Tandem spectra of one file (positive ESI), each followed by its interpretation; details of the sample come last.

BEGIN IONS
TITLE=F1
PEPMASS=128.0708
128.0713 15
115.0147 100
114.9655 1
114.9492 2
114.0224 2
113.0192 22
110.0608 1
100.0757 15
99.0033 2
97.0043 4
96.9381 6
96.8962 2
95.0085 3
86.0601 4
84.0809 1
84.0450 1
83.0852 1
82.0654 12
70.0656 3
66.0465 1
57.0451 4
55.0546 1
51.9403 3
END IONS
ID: Composition C6H10NO2+; not identified further. A better scan would help confirm this. Some main peaks are unassigned, so the spectrum may be mixed. The spectrum may be mixed. Observed at 678 s. Energy setting: 32.

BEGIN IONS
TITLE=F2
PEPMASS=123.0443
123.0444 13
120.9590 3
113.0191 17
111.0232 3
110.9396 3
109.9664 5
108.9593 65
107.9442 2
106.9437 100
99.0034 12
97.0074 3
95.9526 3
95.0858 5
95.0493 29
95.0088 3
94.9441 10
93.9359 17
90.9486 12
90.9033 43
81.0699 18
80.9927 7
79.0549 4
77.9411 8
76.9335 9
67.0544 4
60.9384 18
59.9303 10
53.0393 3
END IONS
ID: Tentative composition C7H7O2+. May be an in-source fragment. Some main peaks are unassigned, so the spectrum may be mixed. The spectrum may be mixed. Observed at 678 s. Energy setting: 32.

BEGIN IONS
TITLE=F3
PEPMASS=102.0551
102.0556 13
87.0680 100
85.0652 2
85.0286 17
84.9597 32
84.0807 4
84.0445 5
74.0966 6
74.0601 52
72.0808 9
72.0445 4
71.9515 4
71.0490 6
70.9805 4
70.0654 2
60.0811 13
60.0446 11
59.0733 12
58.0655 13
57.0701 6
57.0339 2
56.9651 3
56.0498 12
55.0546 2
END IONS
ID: Likely formula C4H7NO2 ([M+H]+, ion C4H8NO2+). The spectrum may be mixed. Observed at 678 s. Energy setting: 32.

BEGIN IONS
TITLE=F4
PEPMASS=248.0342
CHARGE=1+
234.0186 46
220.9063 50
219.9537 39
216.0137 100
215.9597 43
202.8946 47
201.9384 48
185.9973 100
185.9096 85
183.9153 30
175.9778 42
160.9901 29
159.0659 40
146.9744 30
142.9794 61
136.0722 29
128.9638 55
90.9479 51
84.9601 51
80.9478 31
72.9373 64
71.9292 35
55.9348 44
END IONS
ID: Reads as inorganic or metal-containing ion. Observed at 678 s. Energy setting: 32.

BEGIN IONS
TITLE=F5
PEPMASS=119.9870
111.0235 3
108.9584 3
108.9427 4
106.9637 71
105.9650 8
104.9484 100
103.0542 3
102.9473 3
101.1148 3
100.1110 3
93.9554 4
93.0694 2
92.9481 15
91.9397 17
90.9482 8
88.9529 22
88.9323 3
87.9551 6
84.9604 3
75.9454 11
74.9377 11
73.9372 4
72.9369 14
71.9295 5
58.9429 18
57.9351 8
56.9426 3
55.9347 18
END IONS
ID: Reads as inorganic or metal-containing ion. The spectrum may be mixed. Observed at 679 s. Energy setting: 32.

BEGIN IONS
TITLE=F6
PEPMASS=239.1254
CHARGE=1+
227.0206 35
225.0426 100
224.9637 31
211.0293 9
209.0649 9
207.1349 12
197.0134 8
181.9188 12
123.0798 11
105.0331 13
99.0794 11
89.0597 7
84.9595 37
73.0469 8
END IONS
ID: Reads as siloxane background ion. Observed at 679 s. Energy setting: 32.

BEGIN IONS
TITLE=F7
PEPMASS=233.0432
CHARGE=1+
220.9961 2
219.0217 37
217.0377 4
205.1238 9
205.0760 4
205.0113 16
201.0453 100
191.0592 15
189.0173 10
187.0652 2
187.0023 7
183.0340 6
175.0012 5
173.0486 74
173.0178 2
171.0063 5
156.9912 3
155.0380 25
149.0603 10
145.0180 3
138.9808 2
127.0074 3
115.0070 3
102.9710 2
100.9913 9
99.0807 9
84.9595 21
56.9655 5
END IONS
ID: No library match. No formula scored well. The spectrum may be mixed. Observed at 679 s. Energy setting: 32.

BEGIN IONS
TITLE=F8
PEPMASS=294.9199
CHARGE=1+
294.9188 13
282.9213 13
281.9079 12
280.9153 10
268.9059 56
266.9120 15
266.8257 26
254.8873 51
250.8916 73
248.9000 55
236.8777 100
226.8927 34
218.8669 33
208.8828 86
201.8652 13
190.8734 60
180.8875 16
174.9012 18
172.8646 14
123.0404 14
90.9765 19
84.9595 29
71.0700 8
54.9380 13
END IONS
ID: Reads as inorganic or metal-containing ion. The spectrum may be mixed. Observed at 679 s. Energy setting: 32.

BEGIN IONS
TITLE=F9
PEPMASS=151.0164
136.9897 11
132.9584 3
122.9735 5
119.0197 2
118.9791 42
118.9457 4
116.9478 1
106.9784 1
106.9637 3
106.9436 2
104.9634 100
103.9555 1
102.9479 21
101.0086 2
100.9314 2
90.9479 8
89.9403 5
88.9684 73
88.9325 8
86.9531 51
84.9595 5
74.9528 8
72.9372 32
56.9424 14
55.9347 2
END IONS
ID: Reads as inorganic or metal-containing ion. The spectrum may be mixed. Observed at 679 s. Energy setting: 32.

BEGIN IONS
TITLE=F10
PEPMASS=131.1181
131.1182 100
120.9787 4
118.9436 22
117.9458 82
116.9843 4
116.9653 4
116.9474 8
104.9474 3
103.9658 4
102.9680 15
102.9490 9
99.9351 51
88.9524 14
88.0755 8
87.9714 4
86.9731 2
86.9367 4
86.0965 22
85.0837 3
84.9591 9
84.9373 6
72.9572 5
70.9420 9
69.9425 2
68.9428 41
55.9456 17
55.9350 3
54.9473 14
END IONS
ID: Reads as inorganic or metal-containing ion. The spectrum may be mixed. Observed at 679 s. Energy setting: 32.

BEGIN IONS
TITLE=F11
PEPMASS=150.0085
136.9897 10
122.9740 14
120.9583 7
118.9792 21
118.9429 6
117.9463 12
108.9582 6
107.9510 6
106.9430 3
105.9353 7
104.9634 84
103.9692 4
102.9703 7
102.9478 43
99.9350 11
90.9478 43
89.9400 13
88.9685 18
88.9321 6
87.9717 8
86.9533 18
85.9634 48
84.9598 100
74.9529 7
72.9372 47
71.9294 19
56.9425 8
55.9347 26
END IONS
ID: Reads as inorganic or metal-containing ion. The spectrum may be mixed. Observed at 680 s. Energy setting: 32.

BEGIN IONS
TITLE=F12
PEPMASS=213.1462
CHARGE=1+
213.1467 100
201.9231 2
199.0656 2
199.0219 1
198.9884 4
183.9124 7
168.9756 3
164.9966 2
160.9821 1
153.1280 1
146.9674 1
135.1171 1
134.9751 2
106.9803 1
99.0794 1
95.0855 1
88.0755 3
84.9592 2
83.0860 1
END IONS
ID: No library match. No formula scored well. Observed at 680 s. Energy setting: 32.

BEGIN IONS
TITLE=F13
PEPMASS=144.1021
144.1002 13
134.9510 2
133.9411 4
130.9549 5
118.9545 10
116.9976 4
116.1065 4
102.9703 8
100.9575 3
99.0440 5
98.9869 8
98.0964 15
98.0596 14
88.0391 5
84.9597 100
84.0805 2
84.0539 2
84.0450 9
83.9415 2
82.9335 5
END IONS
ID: Composition C7H14NO2+; not identified further. Some main peaks are unassigned, so the spectrum may be mixed. Observed at 680 s. Energy setting: 32.

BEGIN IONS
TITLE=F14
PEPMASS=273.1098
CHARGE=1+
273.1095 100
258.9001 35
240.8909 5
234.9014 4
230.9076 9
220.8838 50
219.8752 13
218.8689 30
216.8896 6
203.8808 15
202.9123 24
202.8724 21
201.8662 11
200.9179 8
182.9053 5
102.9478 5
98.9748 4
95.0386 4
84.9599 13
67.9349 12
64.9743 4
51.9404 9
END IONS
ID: Tentative composition C14H18NaO4+. Another ion of the same compound would help confirm this. Some main peaks are unassigned, so the spectrum may be mixed. Observed at 680 s. Energy setting: 32.

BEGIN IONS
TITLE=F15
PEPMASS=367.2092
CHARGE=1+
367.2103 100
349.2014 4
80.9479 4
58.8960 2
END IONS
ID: Tentative composition C18H32NaO6+. A better scan would help confirm this. Observed at 680 s. Energy setting: 32.

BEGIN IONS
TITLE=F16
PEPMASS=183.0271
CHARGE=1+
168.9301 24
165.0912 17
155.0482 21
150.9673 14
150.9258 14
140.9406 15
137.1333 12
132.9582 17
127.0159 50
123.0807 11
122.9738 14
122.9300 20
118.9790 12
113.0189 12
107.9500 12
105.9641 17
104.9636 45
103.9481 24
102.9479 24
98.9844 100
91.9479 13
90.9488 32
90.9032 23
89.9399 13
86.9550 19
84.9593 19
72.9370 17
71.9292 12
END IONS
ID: Reads as inorganic or metal-containing ion. The spectrum may be mixed. Observed at 681 s. Energy setting: 32.

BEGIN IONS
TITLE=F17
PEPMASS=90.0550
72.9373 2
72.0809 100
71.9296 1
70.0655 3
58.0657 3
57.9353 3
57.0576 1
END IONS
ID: Composition C3H8NO2+; not identified further. Some main peaks are unassigned, so the spectrum may be mixed. The spectrum may be mixed. Observed at 681 s. Energy setting: 32.

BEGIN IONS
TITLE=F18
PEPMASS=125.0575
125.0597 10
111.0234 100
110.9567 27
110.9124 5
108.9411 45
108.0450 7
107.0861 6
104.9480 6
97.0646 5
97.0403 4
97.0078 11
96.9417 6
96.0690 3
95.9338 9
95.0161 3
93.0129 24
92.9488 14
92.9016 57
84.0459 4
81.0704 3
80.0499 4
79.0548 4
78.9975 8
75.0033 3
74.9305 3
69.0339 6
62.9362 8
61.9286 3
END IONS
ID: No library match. No formula scored well. Fragments with one fitting formula: 69.0339 C4H5O+. The spectrum may be mixed. Observed at 681 s. Energy setting: 32.

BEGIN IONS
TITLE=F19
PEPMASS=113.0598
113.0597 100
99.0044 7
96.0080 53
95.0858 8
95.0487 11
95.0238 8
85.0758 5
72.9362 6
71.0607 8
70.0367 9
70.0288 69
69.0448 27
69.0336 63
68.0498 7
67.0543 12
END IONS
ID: Likely formula C6H8O2 ([M+H]+, ion C6H9O2+). The spectrum may be mixed. Observed at 681 s. Energy setting: 32.

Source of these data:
Source: Homo sapiens
Mass spectrometer: Thermo Q Exactive HF-X Orbitrap
Preparation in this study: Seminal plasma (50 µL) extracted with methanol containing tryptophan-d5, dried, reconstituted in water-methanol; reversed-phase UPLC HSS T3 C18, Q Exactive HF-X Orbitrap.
Run type: standard
Material: NIST SRM 1950 blood plasma
Run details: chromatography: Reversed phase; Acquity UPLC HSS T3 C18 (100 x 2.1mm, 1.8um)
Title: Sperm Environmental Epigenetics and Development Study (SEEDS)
